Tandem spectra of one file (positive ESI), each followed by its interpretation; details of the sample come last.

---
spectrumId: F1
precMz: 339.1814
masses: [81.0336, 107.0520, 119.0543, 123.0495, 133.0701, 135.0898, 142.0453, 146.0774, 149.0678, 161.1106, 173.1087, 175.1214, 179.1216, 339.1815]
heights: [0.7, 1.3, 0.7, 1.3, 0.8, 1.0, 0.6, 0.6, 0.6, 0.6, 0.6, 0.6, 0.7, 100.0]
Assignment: Ion formula probably C18H27O6+. May be an in-source fragment. Eluted at 290 s.

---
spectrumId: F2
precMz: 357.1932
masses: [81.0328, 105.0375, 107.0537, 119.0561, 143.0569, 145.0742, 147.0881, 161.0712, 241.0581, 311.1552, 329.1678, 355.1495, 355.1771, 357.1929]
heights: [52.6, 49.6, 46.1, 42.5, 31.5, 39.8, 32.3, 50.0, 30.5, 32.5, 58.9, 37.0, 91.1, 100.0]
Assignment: No formula scored well. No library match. Eluted at 294 s.

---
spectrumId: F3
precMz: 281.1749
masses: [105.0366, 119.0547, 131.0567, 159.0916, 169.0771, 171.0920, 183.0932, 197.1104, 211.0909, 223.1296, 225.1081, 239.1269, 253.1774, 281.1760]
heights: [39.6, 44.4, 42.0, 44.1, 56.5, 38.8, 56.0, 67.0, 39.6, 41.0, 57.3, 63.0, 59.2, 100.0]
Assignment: Mass differences fit C3H6 to 239.1269. No formula scored well. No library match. Eluted at 297 s.

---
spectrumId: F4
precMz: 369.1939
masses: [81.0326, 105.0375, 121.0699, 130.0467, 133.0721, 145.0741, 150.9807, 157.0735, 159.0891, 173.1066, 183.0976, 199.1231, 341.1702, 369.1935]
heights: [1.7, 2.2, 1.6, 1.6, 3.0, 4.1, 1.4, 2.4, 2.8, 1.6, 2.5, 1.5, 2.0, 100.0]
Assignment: No formula scored well. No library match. Eluted at 301 s.

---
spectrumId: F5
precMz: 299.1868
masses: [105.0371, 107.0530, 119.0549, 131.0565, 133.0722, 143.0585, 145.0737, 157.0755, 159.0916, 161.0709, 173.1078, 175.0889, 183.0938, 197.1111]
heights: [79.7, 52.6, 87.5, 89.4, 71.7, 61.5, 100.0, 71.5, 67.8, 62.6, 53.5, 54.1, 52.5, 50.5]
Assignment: Fragments with one fitting formula: 157.0755 C10H9N2+. No formula scored well. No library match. Eluted at 301 s.

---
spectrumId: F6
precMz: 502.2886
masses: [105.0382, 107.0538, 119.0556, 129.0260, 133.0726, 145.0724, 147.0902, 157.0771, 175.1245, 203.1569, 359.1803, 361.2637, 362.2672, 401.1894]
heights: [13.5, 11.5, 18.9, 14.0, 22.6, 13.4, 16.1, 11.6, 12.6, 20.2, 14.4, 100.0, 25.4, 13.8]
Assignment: No formula scored well. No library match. Eluted at 302 s.

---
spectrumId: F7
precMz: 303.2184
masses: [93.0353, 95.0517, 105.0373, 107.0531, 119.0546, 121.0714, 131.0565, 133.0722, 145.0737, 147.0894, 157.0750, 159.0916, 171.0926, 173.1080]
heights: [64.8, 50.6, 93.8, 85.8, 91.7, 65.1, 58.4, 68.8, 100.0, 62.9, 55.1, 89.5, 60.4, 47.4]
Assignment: No formula scored well. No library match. Eluted at 307 s.

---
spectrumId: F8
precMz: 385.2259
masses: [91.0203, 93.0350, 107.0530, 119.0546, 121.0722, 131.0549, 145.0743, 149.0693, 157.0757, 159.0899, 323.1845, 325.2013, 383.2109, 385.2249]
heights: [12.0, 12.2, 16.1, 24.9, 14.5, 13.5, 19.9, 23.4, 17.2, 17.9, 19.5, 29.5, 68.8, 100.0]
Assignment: Fragments with one fitting formula: 157.0757 C10H9N2+. No formula scored well. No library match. Eluted at 309 s.

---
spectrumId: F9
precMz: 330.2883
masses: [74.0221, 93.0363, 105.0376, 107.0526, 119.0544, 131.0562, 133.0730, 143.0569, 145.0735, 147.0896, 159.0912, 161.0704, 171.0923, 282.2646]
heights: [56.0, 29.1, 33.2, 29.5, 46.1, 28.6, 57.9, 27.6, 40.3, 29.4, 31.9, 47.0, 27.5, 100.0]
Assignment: No formula scored well. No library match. Eluted at 310 s.

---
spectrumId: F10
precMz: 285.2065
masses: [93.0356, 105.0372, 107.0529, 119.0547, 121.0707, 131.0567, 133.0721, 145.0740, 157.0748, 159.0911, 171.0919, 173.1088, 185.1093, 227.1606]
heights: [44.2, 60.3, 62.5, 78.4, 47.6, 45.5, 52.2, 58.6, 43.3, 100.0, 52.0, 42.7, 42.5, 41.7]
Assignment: No formula scored well. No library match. Eluted at 311 s.

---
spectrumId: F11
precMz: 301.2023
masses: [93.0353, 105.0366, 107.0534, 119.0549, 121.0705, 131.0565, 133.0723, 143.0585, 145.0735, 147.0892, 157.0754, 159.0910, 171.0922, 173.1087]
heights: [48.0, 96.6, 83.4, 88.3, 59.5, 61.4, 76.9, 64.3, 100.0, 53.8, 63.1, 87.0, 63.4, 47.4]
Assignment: No formula scored well. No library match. Eluted at 312 s.

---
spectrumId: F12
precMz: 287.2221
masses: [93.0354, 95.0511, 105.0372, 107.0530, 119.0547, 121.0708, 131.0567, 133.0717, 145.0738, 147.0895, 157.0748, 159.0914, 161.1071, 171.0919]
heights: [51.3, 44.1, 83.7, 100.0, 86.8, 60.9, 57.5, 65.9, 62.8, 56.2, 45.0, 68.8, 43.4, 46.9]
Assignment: Fragments with one fitting formula: 161.1071 C10H13N2+. No formula scored well. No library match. Eluted at 312 s.

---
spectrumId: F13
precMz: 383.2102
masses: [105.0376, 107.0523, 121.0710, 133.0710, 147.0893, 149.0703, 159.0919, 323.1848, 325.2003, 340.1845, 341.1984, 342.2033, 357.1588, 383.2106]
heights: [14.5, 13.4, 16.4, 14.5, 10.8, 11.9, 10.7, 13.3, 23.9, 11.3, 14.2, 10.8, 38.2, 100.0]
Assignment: Mass differences fit C2H2O to 341.1984. No formula scored well. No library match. Eluted at 313 s.

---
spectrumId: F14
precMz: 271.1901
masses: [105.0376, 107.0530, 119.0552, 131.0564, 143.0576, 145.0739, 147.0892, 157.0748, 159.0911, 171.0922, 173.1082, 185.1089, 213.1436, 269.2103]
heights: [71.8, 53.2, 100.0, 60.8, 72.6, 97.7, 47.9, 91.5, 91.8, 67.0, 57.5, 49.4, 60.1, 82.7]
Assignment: No formula scored well. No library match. Eluted at 316 s.

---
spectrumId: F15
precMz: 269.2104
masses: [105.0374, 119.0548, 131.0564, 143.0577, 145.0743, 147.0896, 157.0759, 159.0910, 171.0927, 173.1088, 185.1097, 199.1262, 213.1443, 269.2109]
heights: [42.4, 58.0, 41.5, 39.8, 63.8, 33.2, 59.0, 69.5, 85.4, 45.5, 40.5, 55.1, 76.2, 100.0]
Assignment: No formula scored well. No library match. Eluted at 320 s.

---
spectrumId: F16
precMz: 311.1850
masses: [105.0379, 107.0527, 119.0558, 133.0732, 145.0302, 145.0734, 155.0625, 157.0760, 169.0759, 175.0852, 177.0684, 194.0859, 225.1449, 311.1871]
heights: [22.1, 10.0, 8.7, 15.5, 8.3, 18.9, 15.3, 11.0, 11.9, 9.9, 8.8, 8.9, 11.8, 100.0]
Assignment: Fragments with one fitting formula: 157.0760 C10H9N2+. No formula scored well. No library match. Eluted at 322 s.

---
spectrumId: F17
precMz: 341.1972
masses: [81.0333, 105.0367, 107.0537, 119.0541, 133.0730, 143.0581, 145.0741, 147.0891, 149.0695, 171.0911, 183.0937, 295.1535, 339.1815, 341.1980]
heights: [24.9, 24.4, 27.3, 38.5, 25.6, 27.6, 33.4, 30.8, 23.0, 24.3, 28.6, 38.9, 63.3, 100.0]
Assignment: Mass differences fit C2H6O to 295.1535. Fragments with one fitting formula: 81.0333 C5H5O+. No formula scored well. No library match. Eluted at 323 s.

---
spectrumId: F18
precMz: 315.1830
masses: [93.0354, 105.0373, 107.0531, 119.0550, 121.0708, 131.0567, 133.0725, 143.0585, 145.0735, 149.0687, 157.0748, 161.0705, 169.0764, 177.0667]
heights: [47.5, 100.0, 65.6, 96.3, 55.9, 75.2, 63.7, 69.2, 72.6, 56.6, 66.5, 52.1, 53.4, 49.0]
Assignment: Fragments with one fitting formula: 169.0764 C11H9N2+. No formula scored well. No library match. Eluted at 325 s.

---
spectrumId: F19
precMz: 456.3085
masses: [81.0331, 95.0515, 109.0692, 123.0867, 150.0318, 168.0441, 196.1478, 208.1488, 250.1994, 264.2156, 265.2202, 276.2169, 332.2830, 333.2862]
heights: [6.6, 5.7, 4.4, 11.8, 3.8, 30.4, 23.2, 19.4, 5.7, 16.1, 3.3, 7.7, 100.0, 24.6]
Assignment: Fragments with one fitting formula: 81.0331 C5H5O+. Ranked ion formulas (unconfirmed): C21H47NO7P+ 0.13. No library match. Eluted at 326 s.

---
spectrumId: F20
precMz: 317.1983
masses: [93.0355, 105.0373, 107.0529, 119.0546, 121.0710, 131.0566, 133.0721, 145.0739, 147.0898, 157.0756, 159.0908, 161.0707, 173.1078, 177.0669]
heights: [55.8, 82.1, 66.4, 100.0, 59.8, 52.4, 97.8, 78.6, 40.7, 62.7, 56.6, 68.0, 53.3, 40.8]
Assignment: Fragments with one fitting formula: 157.0756 C10H9N2+. No formula scored well. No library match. Eluted at 327 s.

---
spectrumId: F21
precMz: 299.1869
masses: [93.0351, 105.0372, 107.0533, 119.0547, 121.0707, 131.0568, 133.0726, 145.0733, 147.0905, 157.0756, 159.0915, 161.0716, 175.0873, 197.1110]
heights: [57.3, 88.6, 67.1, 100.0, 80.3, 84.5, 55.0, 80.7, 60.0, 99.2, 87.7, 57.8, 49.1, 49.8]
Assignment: Fragments with one fitting formula: 157.0756 C10H9N2+. No formula scored well. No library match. Eluted at 328 s.

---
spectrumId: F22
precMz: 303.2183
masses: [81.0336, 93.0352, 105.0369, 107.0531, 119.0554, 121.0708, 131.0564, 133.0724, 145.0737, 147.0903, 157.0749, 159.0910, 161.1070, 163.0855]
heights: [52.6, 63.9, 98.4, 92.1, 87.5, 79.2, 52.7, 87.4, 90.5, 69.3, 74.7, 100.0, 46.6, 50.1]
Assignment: Fragments with one fitting formula: 161.1070 C10H13N2+, 81.0336 C5H5O+. No formula scored well. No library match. Eluted at 330 s.

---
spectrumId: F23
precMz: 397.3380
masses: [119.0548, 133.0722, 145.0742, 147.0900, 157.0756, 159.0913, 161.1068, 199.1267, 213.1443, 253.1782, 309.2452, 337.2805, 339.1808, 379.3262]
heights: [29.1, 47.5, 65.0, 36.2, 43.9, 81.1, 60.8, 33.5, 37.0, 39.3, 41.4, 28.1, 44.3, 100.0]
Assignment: Mass differences fit H2O to 379.3262. Fragments with one fitting formula: 161.1068 C10H13N2+, 157.0756 C10H9N2+. No formula scored well. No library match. Eluted at 331 s.

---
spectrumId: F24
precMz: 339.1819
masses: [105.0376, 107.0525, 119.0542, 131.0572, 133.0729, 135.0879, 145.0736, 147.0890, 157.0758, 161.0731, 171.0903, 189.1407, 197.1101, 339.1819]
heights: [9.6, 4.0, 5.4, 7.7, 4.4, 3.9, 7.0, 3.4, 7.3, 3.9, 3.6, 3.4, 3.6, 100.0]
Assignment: Fragments with one fitting formula: 157.0758 C10H9N2+. No formula scored well. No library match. Eluted at 332 s.

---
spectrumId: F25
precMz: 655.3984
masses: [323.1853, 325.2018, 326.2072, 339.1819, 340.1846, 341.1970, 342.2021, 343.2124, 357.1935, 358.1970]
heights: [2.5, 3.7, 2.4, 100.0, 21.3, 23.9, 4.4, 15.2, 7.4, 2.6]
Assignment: Ion formula probably C40H56NaO6+. Eluted at 333 s.

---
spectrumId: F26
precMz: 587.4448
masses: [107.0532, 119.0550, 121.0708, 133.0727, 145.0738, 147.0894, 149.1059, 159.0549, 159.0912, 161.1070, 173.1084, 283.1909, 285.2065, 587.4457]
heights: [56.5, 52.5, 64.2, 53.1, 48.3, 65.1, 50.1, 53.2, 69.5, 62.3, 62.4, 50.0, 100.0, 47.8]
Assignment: Fragments with one fitting formula: 161.1070 C10H13N2+. No formula scored well. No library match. Eluted at 338 s.

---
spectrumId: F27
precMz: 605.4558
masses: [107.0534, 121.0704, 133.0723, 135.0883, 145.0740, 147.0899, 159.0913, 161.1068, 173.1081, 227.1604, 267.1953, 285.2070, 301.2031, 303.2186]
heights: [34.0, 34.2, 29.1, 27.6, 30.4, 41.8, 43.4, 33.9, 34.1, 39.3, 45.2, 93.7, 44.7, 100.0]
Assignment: Fragments with one fitting formula: 161.1068 C10H13N2+. No formula scored well. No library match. Eluted at 338 s.

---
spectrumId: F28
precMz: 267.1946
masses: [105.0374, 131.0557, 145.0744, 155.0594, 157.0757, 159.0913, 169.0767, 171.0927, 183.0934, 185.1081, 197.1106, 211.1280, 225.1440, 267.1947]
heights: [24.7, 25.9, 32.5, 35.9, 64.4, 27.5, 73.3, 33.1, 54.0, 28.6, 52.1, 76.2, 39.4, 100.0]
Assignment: No formula scored well. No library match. Eluted at 341 s.

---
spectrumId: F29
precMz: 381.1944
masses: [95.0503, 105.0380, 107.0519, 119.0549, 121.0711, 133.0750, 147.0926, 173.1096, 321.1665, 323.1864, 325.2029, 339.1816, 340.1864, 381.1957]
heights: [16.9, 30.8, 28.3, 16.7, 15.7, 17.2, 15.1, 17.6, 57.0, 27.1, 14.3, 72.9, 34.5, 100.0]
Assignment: No formula scored well. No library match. Eluted at 345 s.

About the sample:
Species: Sarcophyton glaucum
MS platform: maXis
Strain: S. glaucum clade D
Material: soft coral crude extract
Method: C18 reverse phase, ESI positive, maXis
Latitude and longitude as deposited: 7.08 N, 134.26 E
Setting: Turtle Cove
Extract: dichloromethane-methanol (1:1)
Study: Sarcophyton coral samples from Palau
